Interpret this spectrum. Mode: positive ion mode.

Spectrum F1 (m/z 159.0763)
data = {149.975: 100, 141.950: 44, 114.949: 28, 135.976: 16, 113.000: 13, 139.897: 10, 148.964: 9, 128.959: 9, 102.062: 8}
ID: Best ion formula, uncertain: C6H11N2O3+. Much of the strong signal is not assigned to this ion. Retention time: 18.6 min.

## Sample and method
Sample origin: Fungi
Acquired on: amaZon X
Study design: Crude extracts of many fungal strains isolated from plant root endosphere were profiled by UPLC-ESI-MS/MS for chemotaxonomy. Each run is a different strain in pure culture.
Preparation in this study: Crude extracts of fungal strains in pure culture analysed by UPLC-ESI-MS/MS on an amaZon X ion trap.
Method: UPLC-ESI-MS/MS, amaZon X
Setting: root endosphere isolate
Material: crude extract of pure fungal culture
Study: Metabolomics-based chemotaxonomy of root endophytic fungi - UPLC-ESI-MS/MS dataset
